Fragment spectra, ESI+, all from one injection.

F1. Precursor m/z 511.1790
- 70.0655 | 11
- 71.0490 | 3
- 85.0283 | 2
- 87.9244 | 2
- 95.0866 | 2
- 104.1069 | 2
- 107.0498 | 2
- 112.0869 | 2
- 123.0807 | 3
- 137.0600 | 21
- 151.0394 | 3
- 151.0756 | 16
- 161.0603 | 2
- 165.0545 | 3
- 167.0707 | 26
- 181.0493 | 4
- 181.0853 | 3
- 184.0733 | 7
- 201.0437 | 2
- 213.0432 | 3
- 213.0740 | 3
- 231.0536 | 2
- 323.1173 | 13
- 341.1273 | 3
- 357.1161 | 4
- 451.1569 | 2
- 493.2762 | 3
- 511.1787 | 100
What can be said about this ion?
Low-mass fragments fit 123.0807 C8H11O+, 112.0869 C5H10N3+, 107.0498 C7H7O+, 104.1069 C5H14NO+, 85.0283 C4H5O2+, 71.0490 C4H7O+, 70.0655 C4H8N+. Commonly read as 70.0655 (proline immonium), though other structures fit. No confident formula. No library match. Observed at 3.3 min.

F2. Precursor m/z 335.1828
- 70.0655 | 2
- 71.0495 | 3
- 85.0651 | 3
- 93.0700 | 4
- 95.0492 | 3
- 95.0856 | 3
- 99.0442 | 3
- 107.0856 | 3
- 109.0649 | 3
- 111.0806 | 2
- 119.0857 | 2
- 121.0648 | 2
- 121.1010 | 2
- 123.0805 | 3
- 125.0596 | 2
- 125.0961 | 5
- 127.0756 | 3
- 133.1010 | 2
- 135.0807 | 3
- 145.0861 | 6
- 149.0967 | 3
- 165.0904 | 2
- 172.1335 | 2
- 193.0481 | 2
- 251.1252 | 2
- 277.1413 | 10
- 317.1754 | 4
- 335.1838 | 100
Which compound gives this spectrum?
Low-mass fragments fit 172.1335 C9H18NO2+, 149.0967 C10H13O+, 145.0861 C7H13O3+, 135.0807 C9H11O+, 133.1010 C10H13+, 127.0756 C7H11O2+, 125.0596 C7H9O2+, 123.0805 C8H11O+, 121.0648 C8H9O+, 119.0857 C9H11+, 111.0806 C7H11O+, 109.0649 C7H9O+, 107.0856 C8H11+, 99.0442 C5H7O2+, 95.0856 C7H11+, 95.0492 C6H7O+, 93.0700 C7H9+, 85.0651 C5H9O+, 71.0495 C4H7O+, 70.0655 C4H8N+. Commonly read as 70.0655 (proline immonium), though other structures fit. No confident formula. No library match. Observed at 3.3 min.

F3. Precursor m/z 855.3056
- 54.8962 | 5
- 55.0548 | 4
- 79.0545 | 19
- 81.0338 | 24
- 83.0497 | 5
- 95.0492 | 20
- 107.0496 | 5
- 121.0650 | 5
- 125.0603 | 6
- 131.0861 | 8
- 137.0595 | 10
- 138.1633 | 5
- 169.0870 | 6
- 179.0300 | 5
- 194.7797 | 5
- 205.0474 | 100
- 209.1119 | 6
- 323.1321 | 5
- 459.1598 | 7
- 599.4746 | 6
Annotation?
Low-mass fragments fit 131.0861 C10H11+, 125.0603 C7H9O2+, 121.0650 C8H9O+, 95.0492 C6H7O+, 83.0497 C5H7O+, 81.0338 C5H5O+, 79.0545 C6H7+. No confident formula. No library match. Observed at 3.3 min.

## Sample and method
Mass spectrometer: Q Exactive
Run type: blank
Method: C18 RP-UHPLC Q Exactive positive
Title: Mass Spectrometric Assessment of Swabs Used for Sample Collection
